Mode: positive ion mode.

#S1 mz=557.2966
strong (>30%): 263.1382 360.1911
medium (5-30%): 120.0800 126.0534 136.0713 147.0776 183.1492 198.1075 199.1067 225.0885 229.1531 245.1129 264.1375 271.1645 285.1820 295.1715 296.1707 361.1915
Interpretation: Tentative composition C29H41N4O7+. Retention time: 450 s.
Annotated peaks: 120.0800 C8H10N+; 136.0713 C3H10N3O3+; 147.0776 C8H9N3+•; 183.1492 C10H19N2O+; 198.1075 C5H16N3O5+; 199.1067 C9H15N2O3+; 225.0885 C13H11N3O+•; 229.1531 C11H21N2O3+; 245.1129 C10H17N2O5+; 263.1382 C14H19N2O3+; 264.1375 C18H18NO+; 271.1645 C13H23N2O4+; 285.1820 C17H23N3O+•; 296.1707 C15H24N2O4+•; 360.1911 C19H26N3O4+

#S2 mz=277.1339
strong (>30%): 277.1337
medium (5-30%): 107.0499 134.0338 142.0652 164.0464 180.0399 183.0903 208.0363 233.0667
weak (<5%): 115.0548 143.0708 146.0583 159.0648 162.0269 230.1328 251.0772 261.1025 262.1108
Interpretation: Tentative composition C18H17N2O+. This scan alone may not settle the call. Retention time: 449 s.

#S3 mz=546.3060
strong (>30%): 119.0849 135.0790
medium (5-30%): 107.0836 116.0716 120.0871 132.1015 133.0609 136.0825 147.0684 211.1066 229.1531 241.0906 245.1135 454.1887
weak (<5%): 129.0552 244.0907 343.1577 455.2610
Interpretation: Small ions: 132.1015 C6H14NO2+, 119.0849 C9H11+. Retention time: 456 s.

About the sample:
Organism: Cutibacterium acnes
Acquired on: maXis
Strain: KPA171202
Medium: BHI broth, anaerobic
Time: day 6
Material: culture supernatant
Extract: methanol-water (4:1)
Treatment: monoculture
Data set: C.acnes and S.aureus BHI coculture
Tags: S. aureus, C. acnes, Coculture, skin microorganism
